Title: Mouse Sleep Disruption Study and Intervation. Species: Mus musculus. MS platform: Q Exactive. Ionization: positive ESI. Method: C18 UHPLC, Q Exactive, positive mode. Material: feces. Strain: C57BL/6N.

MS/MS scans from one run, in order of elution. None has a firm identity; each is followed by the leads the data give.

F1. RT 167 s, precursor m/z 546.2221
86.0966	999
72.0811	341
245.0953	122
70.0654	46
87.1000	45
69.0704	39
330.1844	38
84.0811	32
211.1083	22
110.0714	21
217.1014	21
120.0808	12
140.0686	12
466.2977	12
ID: Low-mass fragments fit 86.0966 C5H12N+, 72.0811 C4H10N+. Often a marker: 86.0966 (leucine or isoleucine immonium); isomers are possible.

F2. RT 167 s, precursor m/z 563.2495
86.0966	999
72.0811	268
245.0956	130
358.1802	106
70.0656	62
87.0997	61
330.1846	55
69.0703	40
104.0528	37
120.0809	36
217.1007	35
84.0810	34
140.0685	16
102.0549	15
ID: Low-mass fragments fit 86.0966 C5H12N+, 72.0811 C4H10N+, 70.0656 C4H8N+. Often a marker: 86.0966 (leucine or isoleucine immonium); isomers are possible.

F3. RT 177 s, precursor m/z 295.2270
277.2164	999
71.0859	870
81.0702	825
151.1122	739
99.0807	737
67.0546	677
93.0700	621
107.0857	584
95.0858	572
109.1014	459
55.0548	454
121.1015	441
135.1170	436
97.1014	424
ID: Precursor loses H2O to 277.2164. Low-mass fragments fit 151.1122 C10H15O+, 135.1170 C10H15+, 109.1014 C8H13+, 107.0857 C8H11+, 99.0807 C6H11O+, 97.1014 C7H13+, 95.0858 C7H11+, 93.0700 C7H9+, 81.0702 C6H9+, 71.0859 C5H11+, 67.0546 C5H7+, 55.0548 C4H7+.

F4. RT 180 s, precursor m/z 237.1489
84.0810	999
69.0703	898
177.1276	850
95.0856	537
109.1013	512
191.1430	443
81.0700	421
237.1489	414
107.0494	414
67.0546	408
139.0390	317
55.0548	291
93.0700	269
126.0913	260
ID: Precursor loses CH2O2 to 191.1430, C2H4O2 to 177.1276. Low-mass fragments fit 109.1013 C8H13+, 107.0494 C7H7O+, 95.0856 C7H11+, 93.0700 C7H9+, 84.0810 C5H10N+, 81.0700 C6H9+, 69.0703 C5H9+, 67.0546 C5H7+, 55.0548 C4H7+. Often a marker: 84.0810 (lysine or pipecolate immonium); isomers are possible.

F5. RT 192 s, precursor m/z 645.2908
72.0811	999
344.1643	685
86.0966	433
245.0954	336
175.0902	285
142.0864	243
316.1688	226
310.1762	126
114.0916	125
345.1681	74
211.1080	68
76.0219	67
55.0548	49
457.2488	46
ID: Low-mass fragments fit 142.0864 C7H12NO2+, 114.0916 C6H12NO+, 86.0966 C5H12N+, 72.0811 C4H10N+. Often a marker: 86.0966 (leucine or isoleucine immonium); isomers are possible.

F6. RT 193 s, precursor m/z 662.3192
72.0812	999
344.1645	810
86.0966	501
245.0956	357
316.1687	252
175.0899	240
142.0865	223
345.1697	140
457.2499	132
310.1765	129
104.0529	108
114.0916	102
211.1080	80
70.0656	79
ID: Low-mass fragments fit 142.0865 C7H12NO2+, 114.0916 C6H12NO+, 86.0966 C5H12N+, 72.0812 C4H10N+, 70.0656 C4H8N+. Often a marker: 86.0966 (leucine or isoleucine immonium); isomers are possible.

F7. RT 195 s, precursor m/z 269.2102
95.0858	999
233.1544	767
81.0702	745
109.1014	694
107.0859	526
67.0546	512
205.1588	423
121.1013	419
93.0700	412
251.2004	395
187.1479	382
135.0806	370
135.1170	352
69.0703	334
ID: Precursor loses H2O to 251.2004. Low-mass fragments fit 135.1170 C10H15+, 109.1014 C8H13+, 107.0859 C8H11+, 95.0858 C7H11+, 93.0700 C7H9+, 81.0702 C6H9+, 69.0703 C5H9+, 67.0546 C5H7+.

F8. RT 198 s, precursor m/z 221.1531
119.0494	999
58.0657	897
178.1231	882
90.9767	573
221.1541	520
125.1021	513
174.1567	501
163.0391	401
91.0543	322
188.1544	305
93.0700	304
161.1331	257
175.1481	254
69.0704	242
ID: Precursor loses CH2O2 to 175.1481, C2H4O2 to 161.1331. Low-mass fragments fit 161.1331 C12H17+, 93.0700 C7H9+, 91.0543 C7H7+, 69.0704 C5H9+, 58.0657 C3H8N+. Often a marker: 91.0543 (benzyl or tropylium); isomers are possible.

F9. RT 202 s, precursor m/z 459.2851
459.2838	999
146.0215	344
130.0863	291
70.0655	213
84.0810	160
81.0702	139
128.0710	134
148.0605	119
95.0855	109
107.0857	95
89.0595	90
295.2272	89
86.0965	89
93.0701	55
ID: Low-mass fragments fit 128.0710 C6H10NO2+, 107.0857 C8H11+, 95.0855 C7H11+, 93.0701 C7H9+, 89.0595 C4H9O2+, 86.0965 C5H12N+, 84.0810 C5H10N+, 81.0702 C6H9+, 70.0655 C4H8N+. Often a marker: 89.0595 (polyethylene glycol unit), 86.0965 (leucine or isoleucine immonium), 84.0810 (lysine or pipecolate immonium); isomers are possible.

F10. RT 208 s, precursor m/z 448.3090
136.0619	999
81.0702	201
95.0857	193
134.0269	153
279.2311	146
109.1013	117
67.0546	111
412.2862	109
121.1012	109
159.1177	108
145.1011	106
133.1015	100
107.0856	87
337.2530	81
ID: Low-mass fragments fit 159.1177 C12H15+, 145.1011 C11H13+, 136.0619 C5H6N5+, 133.1015 C10H13+, 109.1013 C8H13+, 107.0856 C8H11+, 95.0857 C7H11+, 81.0702 C6H9+, 67.0546 C5H7+. Often a marker: 136.0619 (protonated adenine); isomers are possible.

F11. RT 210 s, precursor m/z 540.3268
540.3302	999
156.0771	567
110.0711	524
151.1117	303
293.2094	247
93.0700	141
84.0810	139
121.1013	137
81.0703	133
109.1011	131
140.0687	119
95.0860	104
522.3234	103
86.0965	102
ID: Low-mass fragments fit 110.0711 C5H8N3+, 109.1011 C8H13+, 95.0860 C7H11+, 93.0700 C7H9+, 86.0965 C5H12N+, 84.0810 C5H10N+, 81.0703 C6H9+. Often a marker: 110.0711 (histidine immonium), 86.0965 (leucine or isoleucine immonium), 84.0810 (lysine or pipecolate immonium); isomers are possible.

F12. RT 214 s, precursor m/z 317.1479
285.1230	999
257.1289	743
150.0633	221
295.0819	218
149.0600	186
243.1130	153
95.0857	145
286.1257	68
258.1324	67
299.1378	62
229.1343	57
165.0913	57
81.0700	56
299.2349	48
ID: Ion C17H21N2O4+, likely [M+H]+ of C17H20N2O4; structure open.
Peaks:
  81.0700 C6H9+
  95.0857 C7H11+
  149.0600 C9H9O2+
  165.0913 C10H13O2+
  229.1343 C14H17N2O+ loss of C3H4O3
  243.1130 C14H15N2O2+ loss of C3H6O2
  257.1289 C15H17N2O2+ loss of C2H4O2
  285.1230 C16H17N2O3+ loss of CH4O
  299.1378 C17H19N2O3+ loss of H2O

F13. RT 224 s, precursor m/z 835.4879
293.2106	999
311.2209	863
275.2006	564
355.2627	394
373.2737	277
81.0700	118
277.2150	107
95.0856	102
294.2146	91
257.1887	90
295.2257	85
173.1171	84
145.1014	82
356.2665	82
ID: Low-mass fragments fit 145.1014 C11H13+, 95.0856 C7H11+, 81.0700 C6H9+.

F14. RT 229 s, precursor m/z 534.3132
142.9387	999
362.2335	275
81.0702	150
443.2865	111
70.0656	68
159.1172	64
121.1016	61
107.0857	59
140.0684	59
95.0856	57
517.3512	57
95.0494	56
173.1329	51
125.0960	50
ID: Low-mass fragments fit 173.1329 C13H17+, 159.1172 C12H15+, 107.0857 C8H11+, 95.0856 C7H11+, 95.0494 C6H7O+, 81.0702 C6H9+, 70.0656 C4H8N+.

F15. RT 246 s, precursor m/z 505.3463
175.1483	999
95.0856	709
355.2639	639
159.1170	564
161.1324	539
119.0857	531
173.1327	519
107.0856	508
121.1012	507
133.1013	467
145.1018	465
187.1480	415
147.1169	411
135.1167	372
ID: Low-mass fragments fit 173.1327 C13H17+, 161.1324 C12H17+, 159.1170 C12H15+, 147.1169 C11H15+, 145.1018 C11H13+, 135.1167 C10H15+, 133.1013 C10H13+, 119.0857 C9H11+, 107.0856 C8H11+, 95.0856 C7H11+. Tentative formulas, best first: C29H49N2O3S+ (score 0.28, explains 100%).
